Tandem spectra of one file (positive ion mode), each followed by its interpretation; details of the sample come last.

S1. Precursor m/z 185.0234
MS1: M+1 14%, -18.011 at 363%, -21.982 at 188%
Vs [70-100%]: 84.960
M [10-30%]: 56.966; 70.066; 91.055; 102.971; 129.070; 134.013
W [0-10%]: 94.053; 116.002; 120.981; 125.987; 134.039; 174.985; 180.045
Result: No formula scored well. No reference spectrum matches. RT 7.6 min. CE 55.

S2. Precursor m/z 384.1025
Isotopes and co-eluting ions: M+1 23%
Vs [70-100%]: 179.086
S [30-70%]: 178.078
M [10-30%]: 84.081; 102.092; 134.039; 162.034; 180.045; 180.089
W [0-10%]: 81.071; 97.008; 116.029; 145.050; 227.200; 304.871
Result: Small ions: 102.092 C5H12NO+, 84.081 C5H10N+. Tentative formulas, best first: C16H19FN3O5S+ (score 0.22, explains 74%). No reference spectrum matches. RT 7.6 min. CE 55.

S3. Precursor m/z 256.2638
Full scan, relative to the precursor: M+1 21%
Vs [70-100%]: 56.050 [C3H6N+]
M [10-30%]: 67.055 [C5H7+ loss of C11H27NO]; 70.066 [C4H8N+ loss of C12H26O]; 81.071 [C6H9+ loss of C10H25NO]; 95.086 [C7H11+ loss of C9H23NO]; 178.078; 179.086; 211.014; 256.263 [C16H34NO+ precursor]
W [0-10%]: 55.055 [C4H7+]; 57.071 [C4H9+ loss of C12H25NO]; 69.071 [C5H9+ loss of C11H25NO]; 232.922; 238.253 [C16H32N+ loss of H2O]
Result: Ion C16H34NO+, likely [M+H]+ of C16H33NO; structure open. RT 7.7 min. CE 55.

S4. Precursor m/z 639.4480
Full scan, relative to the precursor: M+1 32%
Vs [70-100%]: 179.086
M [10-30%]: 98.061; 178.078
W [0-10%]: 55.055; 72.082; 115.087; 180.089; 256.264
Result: Small ions: 115.087 C5H11N2O+, 98.061 C5H8NO+. No formula scored well. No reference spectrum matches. RT 7.7 min. CE 55.

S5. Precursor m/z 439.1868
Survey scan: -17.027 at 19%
Vs [70-100%]: 179.086 [C14H11+]
S [30-70%]: 178.078 [C14H10+•]
M [10-30%]: 70.066 [C4H8N+]; 180.089; 217.077 [C15H9N2+]
W [0-10%]: 74.061; 84.081; 93.071; 116.071 [C5H10NO2+]; 189.082; 206.084; 263.082 [C16H11N2O2+ loss of C8H16O4]; 304.859; 304.882
Result: Best ion formula, uncertain: C24H27N2O6+. RT 7.7 min. CE 55.
Structure candidates for C24H26N2O6 [M+H]+, most likely first: 0.31 C=CCOC(=O)NCCCC(NC(=O)OCC1c2ccccc2-c2ccccc21)C(=O)O; 0.10 CC(C)(C)OC(=O)N1CCN(C(=O)OCC2c3ccccc3-c3ccccc32)C1C(=O)O; 0.04 C=CCOC(=O)NC(CCCNC(=O)OCC1c2ccccc2-c2ccccc21)C(=O)O; 0.03 CC(NC(=O)OCC1c2ccccc2-c2ccccc21)C(=O)N1C(C(=O)O)COC1(C)C; 0.52 not listed

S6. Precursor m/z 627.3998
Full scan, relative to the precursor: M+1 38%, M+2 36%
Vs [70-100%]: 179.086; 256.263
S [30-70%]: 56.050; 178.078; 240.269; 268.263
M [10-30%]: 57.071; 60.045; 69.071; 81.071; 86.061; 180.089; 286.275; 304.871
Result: Small ions: 86.061 C4H8NO+, 81.071 C6H9+. No formula scored well. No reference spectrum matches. RT 7.7 min. CE 55.

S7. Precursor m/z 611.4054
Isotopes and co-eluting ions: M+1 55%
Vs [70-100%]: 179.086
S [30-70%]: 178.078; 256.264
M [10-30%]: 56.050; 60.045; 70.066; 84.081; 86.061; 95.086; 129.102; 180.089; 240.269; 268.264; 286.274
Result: Small ions: 129.102 C6H13N2O+, 95.086 C7H11+, 86.061 C4H8NO+, 84.081 C5H10N+, 70.066 C4H8N+. No formula scored well. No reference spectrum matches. RT 7.7 min. CE 55.

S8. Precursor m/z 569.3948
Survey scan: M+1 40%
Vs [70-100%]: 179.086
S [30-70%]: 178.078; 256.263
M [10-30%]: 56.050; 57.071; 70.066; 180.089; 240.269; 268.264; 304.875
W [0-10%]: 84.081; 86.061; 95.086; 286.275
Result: Small ions: 95.086 C7H11+, 86.061 C4H8NO+, 84.081 C5H10N+. No formula scored well. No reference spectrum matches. RT 7.7 min. CE 55.

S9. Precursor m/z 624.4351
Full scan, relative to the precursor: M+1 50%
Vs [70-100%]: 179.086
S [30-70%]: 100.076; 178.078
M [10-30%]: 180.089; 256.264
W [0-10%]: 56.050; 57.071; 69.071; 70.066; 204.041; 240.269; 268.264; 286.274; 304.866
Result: Small ions: 100.076 C5H10NO+, 70.066 C4H8N+, 69.071 C5H9+. No formula scored well. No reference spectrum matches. RT 7.7 min. CE 55.

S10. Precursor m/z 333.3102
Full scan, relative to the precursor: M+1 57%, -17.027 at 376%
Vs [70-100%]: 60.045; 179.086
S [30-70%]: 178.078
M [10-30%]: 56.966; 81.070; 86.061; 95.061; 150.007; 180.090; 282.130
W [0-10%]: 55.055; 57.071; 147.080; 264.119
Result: Small ions: 95.061 C5H7N2+, 86.061 C4H8NO+, 81.070 C6H9+. No formula scored well. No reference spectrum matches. RT 7.7 min. CE 55.

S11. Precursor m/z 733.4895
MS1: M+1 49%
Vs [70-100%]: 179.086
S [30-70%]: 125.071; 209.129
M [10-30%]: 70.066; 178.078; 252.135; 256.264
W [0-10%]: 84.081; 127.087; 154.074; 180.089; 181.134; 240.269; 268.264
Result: Small ions: 125.071 C6H9N2O+, 84.081 C5H10N+, 70.066 C4H8N+. No formula scored well. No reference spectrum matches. RT 7.7 min. CE 55.

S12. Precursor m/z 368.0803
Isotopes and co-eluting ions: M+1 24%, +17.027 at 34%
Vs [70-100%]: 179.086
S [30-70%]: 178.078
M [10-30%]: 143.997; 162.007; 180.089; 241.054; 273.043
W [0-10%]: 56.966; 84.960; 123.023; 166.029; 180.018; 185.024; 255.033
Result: Tentative formulas, best first: C16H16ClFN3O4+ (score 0.29, explains 77%). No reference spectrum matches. RT 7.7 min. CE 55.

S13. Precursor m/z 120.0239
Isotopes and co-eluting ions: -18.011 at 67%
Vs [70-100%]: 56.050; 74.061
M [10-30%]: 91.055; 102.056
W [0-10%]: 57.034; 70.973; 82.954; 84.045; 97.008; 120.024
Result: No formula scored well. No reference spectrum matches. RT 7.7 min. CE 55.

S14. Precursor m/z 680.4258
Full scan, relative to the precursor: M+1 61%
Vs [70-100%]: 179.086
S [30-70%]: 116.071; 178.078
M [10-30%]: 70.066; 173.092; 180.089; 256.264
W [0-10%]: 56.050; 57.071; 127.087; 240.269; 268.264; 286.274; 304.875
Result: Small ions: 116.071 C5H10NO2+, 70.066 C4H8N+. No formula scored well. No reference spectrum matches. RT 7.7 min. CE 55.

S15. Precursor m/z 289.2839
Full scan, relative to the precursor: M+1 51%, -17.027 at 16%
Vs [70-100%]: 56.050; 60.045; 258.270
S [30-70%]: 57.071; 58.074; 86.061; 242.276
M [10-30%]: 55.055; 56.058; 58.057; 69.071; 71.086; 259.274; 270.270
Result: Small ions: 86.061 C4H8NO+, 71.086 C5H11+, 69.071 C5H9+. No formula scored well. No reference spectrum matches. RT 7.7 min. CE 55.

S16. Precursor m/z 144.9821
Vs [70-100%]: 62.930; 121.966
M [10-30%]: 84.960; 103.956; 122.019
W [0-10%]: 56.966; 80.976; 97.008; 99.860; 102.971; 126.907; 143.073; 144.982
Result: Likely inorganic or metal-containing ion. RT 7.7 min. CE 55.

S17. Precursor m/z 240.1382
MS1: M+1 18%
Vs [70-100%]: 179.086 [C14H11+ loss of C2H7NO]
S [30-70%]: 178.078 [C14H10+•]
W [0-10%]: 55.055 [C4H7+ loss of C12H11NO]; 57.071; 69.071; 180.089
Result: Best ion formula, uncertain: C16H18NO+. RT 7.7 min. CE 55.
Structure candidates for C16H14O [M+NH4]+, most likely first: 0.38 9-(ethenoxymethyl)-9H-fluorene, C=COCC1c2ccccc2-c2ccccc21; 0.62 not listed

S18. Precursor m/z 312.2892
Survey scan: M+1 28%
Vs [70-100%]: 60.045 [C2H6NO+]
S [30-70%]: 69.071 [C5H9+]; 72.045 [C3H6NO+]; 81.071 [C6H9+]
M [10-30%]: 55.055 [C4H7+]; 57.071 [C4H9+]; 67.055 [C5H7+]; 79.055 [C6H7+]; 83.086 [C6H11+]; 93.070 [C7H9+]; 95.086 [C7H11+]; 178.078; 179.086; 180.089
Result: A weak lead: SPB 19:1;O3, C19H39NO3, [M+H-H2O]+. RT 7.7 min. CE 55.

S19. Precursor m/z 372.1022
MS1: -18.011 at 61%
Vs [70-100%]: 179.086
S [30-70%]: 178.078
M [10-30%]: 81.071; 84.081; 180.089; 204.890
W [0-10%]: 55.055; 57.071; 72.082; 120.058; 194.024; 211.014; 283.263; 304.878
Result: Small ions: 84.081 C5H10N+, 81.071 C6H9+, 72.082 C4H10N+. No formula scored well. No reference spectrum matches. RT 7.7 min. CE 55.

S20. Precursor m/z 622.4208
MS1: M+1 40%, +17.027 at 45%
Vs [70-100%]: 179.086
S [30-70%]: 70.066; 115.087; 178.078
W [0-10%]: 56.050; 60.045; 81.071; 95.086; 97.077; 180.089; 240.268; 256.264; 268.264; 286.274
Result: Small ions: 115.087 C5H11N2O+, 70.066 C4H8N+. No formula scored well. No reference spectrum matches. RT 7.8 min. CE 55.

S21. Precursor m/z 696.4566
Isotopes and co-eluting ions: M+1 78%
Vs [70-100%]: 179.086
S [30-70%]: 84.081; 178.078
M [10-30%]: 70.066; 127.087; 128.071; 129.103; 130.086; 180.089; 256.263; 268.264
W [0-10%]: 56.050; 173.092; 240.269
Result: Small ions: 130.086 C6H12NO2+, 129.103 C6H13N2O+, 127.087 C6H11N2O+, 84.081 C5H10N+, 70.066 C4H8N+. No formula scored well. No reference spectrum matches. RT 7.8 min. CE 55.

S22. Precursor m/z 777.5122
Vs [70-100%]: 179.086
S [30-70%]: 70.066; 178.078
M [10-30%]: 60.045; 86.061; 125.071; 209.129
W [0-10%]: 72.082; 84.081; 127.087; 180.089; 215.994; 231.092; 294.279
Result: Small ions: 127.087 C6H11N2O+, 125.071 C6H9N2O+, 86.061 C4H8NO+, 70.066 C4H8N+. No formula scored well. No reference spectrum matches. RT 7.8 min. CE 55.

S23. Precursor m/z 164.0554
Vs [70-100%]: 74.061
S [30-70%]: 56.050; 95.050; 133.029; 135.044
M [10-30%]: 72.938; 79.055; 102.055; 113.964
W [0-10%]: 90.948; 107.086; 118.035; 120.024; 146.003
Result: Small ions: 102.055 C4H8NO2+, 95.050 C6H7O+, 79.055 C6H7+, 74.061 C3H8NO+. No formula scored well. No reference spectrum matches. RT 7.8 min. CE 55.

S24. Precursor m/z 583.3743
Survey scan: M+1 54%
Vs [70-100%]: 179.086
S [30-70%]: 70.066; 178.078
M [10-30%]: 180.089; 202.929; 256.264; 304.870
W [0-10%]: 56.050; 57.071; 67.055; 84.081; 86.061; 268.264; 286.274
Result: Small ions: 86.061 C4H8NO+, 84.081 C5H10N+, 70.066 C4H8N+. No formula scored well. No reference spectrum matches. RT 7.8 min. CE 55.

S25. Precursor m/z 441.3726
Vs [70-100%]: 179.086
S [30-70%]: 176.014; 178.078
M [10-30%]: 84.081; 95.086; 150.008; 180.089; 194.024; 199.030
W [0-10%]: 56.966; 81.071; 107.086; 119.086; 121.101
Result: Small ions: 121.101 C9H13+, 119.086 C9H11+, 107.086 C8H11+, 95.086 C7H11+, 84.081 C5H10N+, 81.071 C6H9+. No formula scored well. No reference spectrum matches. The spectrum may be mixed. RT 7.8 min. CE 55.

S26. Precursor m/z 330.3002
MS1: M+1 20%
Vs [70-100%]: 60.045 [C2H6NO+]
S [30-70%]: 86.061 [C4H8NO+]
M [10-30%]: 55.055 [C4H7+]; 67.055 [C5H7+]; 69.071 [C5H9+]; 72.045 [C3H6NO+]; 74.061 [C3H8NO+]; 81.071 [C6H9+]; 83.086 [C6H11+]; 95.086 [C7H11+]; 104.071 [C4H10NO2+]
W [0-10%]: 57.071 [C4H9+]; 79.055 [C6H7+]; 93.070 [C7H9+]
Result: A weak lead: SPB 19:1;O3, C19H39NO3, [M+H]+. RT 7.8 min. CE 55.

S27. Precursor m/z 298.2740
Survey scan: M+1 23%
Vs [70-100%]: 55.055 [C4H7+]; 60.045 [C2H6NO+]; 67.055 [C5H7+]; 69.071 [C5H9+]; 81.071 [C6H9+]; 95.086 [C7H11+]; 179.086
S [30-70%]: 56.050 [C3H6N+]; 72.045 [C3H6NO+]; 79.055 [C6H7+]; 83.086 [C6H11+]; 93.070 [C7H9+]; 178.078
M [10-30%]: 86.061 [C4H8NO+]
Result: Tentatively 2-amino-1-hydroxyoctadec-11-en-3-one, CCCCCCC=CCCCCCCCC(=O)C(N)CO or a related isomer (C18H35NO2, [M+H]+). RT 7.8 min. CE 55.
Structure candidates for C18H35NO2 [M+H]+, most likely first: 0.48 2-amino-1-hydroxyoctadec-11-en-3-one, CCCCCCC=CCCCCCCCC(=O)C(N)CO; 0.52 not listed

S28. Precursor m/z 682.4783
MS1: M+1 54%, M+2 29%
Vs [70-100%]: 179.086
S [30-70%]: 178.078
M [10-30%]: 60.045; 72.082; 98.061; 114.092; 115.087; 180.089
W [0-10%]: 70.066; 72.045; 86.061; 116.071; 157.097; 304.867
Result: Small ions: 116.071 C5H10NO2+, 115.087 C5H11N2O+, 114.092 C6H12NO+, 98.061 C5H8NO+, 86.061 C4H8NO+, 72.082 C4H10N+, 72.045 C3H6NO+, 70.066 C4H8N+. No formula scored well. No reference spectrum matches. RT 7.9 min. CE 55.

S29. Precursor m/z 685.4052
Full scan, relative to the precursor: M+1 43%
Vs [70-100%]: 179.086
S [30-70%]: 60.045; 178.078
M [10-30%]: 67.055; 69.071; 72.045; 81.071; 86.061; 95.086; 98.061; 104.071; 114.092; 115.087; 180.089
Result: Small ions: 115.087 C5H11N2O+, 114.092 C6H12NO+, 104.071 C4H10NO2+, 98.061 C5H8NO+, 95.086 C7H11+, 86.061 C4H8NO+, 81.071 C6H9+, 72.045 C3H6NO+, 69.071 C5H9+. No formula scored well. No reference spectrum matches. RT 7.9 min. CE 55.

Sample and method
Source: Bacteroides fragilis
MS platform: Thermo Q-Exactive HF
Run details: method: Fmoc-derivatization-LC-HRMS; strain: ATCC 25285; material: microbial cells; time: 24 h; treatment: 13C-labelled inulin tracer
Dataset: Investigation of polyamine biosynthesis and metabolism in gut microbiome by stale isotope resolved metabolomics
